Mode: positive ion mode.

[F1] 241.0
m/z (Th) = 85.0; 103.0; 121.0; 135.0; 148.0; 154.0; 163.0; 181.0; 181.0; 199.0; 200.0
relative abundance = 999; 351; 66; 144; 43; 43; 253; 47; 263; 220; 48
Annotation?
Likely inorganic or metal-containing ion. (p = 0.80). tR 0.6 min.

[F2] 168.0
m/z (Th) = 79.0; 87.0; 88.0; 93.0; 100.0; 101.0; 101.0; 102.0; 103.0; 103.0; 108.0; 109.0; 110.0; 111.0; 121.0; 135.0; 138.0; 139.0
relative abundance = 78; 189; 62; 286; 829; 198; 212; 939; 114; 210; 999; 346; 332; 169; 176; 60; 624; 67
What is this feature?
Reads as magnesium adduct ion (MgC5H8N2OS+). (p = 0.67). tR 2.6 min.

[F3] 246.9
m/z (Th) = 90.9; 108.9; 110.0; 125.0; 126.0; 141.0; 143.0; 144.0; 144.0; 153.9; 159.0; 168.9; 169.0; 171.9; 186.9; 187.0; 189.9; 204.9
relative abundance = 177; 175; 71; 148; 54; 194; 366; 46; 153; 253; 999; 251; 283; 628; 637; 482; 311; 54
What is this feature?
Likely inorganic or metal-containing ion. This scan alone may not settle the call. (p = 0.65). tR 2.9 min.

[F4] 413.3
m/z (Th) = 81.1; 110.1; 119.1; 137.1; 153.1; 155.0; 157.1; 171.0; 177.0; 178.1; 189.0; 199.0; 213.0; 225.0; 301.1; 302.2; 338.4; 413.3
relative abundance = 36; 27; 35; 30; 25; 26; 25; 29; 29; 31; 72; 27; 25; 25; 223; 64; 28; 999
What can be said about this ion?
Tentative composition C24H38NaO4+. tR 5.2 min.

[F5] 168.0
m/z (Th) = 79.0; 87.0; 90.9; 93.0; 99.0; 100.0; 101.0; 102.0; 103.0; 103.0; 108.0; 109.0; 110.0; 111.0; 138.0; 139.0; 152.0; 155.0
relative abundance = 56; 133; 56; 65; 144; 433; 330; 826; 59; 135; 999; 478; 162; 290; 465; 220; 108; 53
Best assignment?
Reads as magnesium adduct ion (MgC5H8N2OS+). (p = 0.67). tR 0.6 min.

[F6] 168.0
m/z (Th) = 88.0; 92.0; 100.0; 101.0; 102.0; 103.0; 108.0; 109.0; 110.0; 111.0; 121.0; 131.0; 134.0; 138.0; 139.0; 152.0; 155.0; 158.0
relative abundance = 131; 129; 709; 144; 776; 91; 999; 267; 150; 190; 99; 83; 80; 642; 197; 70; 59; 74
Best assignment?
Reads as magnesium adduct ion (MgC5H8N2OS+). (p = 0.67). tR 3.5 min.

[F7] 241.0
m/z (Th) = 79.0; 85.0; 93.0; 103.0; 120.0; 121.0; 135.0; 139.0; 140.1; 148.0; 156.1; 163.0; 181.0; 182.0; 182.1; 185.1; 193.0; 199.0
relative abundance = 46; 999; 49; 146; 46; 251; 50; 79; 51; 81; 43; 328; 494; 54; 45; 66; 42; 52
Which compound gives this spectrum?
Likely inorganic or metal-containing ion. (p = 0.80). tR 2.8 min.

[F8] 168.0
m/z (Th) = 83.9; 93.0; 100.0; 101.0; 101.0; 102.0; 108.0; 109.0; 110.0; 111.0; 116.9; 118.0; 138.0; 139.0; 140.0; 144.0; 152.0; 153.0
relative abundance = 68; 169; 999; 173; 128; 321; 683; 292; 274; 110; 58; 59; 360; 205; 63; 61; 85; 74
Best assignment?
Reads as magnesium adduct ion (MgC5H8N2OS+). (p = 0.67). tR 1.6 min.

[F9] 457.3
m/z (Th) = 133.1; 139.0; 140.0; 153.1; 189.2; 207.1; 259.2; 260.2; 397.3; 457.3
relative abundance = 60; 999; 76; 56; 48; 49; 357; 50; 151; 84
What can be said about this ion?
Likely formula C28H40O5 ([M+H]+, ion C28H41O5+). Likely class: Naphthopyrans. (p = 0.86). tR 4.5 min.
Structure candidates for C28H40O5 [M+H]+, most likely first: 30% Aszonapyrone A, C=C1CCC2C(C)(CCC3C(C)(C)C(OC(C)=O)CCC32C)C1Cc1c(O)cc(C)oc1=O; 24% Chevalone C, CC(=O)OC1CCC2(C)C(CCC3(C)C4Cc5c(oc(C)cc5=O)OC4(C)CCC32)C1(C)C; 14% Chevalone B, CC(=O)OC1CCC2(C)C(CCC3(C)C4Cc5c(cc(C)oc5=O)OC4(C)CCC32)C1(C)C; 8% Sartorypyrone A, C=C1CCC(OC(C)=O)C(C)(C)C1CCC(C)=CCCC(C)=CCc1c(O)cc(C)oc1=O; 6% sartorypyrone G, C=C1CCC2C(C)(C)C(OC(C)=O)CCC2(C)C1CCC(C)=CCc1c(O)cc(C)oc1=O; 18% other

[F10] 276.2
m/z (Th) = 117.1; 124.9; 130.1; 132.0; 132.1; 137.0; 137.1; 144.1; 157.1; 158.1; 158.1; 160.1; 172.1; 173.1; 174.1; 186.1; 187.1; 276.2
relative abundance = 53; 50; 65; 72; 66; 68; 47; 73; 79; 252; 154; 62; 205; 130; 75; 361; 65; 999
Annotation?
Tentative composition C16H22NO3+. (p = 0.76). tR 2.7 min.
Structure candidates for C16H21NO3 [M+H]+, most likely first: 14% COC1=C2CC(C(C)(C)O)OC2N(C)c2ccccc21; 4% 5-[1-hydroxy-3-(oxolan-2-yl)propyl]-1-methyl-3H-indol-2-one, CN1C(=O)Cc2cc(C(O)CCC3CCCO3)ccc21; 4% CC(C)=C1C(=O)Nc2cc(CC(O)C(C)(C)O)ccc21; 78% other

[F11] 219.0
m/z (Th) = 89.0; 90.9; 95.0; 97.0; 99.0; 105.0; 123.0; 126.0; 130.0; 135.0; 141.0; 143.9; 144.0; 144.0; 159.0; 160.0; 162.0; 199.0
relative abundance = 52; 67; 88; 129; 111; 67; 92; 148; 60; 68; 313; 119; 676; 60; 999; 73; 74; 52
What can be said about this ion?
Likely inorganic or metal-containing ion. This scan alone may not settle the call. (p = 0.55). tR 2.3 min.

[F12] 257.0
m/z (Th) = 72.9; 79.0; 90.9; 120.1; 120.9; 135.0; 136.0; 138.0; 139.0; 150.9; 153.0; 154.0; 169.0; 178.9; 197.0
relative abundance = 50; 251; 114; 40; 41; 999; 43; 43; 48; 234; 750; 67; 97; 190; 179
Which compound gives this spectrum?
Likely inorganic or metal-containing ion. (p = 0.80). tR 1.9 min.

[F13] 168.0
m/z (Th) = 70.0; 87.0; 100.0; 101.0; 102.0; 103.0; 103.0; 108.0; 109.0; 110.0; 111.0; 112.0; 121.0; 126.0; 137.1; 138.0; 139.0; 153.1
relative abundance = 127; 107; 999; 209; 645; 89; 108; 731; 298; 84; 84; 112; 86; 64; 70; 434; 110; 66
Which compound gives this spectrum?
Reads as magnesium adduct ion (MgC5H8N2OS+). (p = 0.67). tR 1.2 min.

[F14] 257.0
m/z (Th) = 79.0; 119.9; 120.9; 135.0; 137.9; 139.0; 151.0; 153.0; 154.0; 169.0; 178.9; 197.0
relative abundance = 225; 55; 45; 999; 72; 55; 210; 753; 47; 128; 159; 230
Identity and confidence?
Likely inorganic or metal-containing ion. (p = 0.80). tR 1.2 min.

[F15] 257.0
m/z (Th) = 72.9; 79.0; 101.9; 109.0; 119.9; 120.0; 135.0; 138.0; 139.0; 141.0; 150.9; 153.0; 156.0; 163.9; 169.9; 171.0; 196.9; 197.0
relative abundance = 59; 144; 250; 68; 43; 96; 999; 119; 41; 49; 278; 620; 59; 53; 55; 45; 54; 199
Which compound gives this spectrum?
Likely inorganic or metal-containing ion. (p = 0.80). tR 2.5 min.

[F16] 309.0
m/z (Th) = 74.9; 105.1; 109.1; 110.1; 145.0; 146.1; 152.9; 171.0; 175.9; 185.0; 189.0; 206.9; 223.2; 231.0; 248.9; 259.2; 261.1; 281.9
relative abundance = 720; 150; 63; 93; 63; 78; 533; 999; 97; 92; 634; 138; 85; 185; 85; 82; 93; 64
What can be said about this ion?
Likely inorganic or metal-containing ion. (p = 0.80). tR 3.2 min.

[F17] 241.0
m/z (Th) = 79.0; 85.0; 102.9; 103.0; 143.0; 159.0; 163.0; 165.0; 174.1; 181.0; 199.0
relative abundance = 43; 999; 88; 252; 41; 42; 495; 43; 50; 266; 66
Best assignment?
Likely inorganic or metal-containing ion. (p = 0.80). tR 1.6 min.

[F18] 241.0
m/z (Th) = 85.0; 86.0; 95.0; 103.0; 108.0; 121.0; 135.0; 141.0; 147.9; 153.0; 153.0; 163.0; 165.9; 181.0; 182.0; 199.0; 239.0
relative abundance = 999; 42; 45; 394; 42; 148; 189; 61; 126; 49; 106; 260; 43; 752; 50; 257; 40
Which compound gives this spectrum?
Likely inorganic or metal-containing ion. (p = 0.80). tR 1.1 min.

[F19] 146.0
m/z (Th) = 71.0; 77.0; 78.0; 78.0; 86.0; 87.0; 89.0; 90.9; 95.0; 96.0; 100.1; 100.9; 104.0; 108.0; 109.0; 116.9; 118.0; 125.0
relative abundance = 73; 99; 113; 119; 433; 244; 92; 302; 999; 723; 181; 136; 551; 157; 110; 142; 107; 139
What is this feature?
Likely inorganic or metal-containing ion. This scan alone may not settle the call. (p = 0.62). tR 3.9 min.

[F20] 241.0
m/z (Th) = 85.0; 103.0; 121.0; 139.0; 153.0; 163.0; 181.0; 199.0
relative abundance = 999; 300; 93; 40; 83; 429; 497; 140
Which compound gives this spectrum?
Likely inorganic or metal-containing ion. (p = 0.80). tR 3.3 min.

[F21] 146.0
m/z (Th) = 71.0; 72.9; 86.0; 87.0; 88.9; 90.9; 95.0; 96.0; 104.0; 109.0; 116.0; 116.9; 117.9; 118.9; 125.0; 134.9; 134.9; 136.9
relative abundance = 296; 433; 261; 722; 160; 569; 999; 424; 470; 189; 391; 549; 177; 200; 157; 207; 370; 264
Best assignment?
Likely inorganic or metal-containing ion. This scan alone may not settle the call. (p = 0.60). tR 0.6 min.

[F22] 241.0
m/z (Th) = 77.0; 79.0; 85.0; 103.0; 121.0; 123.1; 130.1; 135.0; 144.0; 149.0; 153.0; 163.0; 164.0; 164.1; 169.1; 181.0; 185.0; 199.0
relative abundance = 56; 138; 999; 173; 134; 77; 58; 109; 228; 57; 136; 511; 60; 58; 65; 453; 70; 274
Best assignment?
Likely inorganic or metal-containing ion. This scan alone may not settle the call. (p = 0.64). tR 2.4 min.

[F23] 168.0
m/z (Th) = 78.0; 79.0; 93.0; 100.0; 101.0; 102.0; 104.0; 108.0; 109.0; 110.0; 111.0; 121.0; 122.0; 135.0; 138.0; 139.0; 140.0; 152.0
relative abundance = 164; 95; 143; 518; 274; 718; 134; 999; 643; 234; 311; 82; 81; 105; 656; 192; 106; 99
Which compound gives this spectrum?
Reads as magnesium adduct ion (MgC5H8N2OS+). (p = 0.67). tR 3.0 min.

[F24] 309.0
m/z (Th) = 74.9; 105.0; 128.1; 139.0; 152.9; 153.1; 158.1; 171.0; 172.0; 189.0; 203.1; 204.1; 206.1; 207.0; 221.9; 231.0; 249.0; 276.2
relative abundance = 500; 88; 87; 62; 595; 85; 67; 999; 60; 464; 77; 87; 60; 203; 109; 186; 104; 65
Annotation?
Likely inorganic or metal-containing ion. This scan alone may not settle the call. (p = 0.67). tR 2.6 min.

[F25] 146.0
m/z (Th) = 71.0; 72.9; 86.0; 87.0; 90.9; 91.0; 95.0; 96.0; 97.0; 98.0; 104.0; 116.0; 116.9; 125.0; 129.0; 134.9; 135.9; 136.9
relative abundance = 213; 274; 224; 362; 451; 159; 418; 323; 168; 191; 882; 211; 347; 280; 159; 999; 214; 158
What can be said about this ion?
Likely inorganic or metal-containing ion. This scan alone may not settle the call. (p = 0.60). tR 2.6 min.

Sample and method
MS platform: Maxis II HD Bruker q-TOF
Study design: A library of pure natural product standards isolated from various species was analyzed by untargeted LC-MS/MS in positive ion mode to build spectral libraries. of 96-well plates were pooled by column, and blank runs are included.
Preparation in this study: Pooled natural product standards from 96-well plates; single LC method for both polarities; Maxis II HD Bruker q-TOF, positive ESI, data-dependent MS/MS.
Run type: standard
Data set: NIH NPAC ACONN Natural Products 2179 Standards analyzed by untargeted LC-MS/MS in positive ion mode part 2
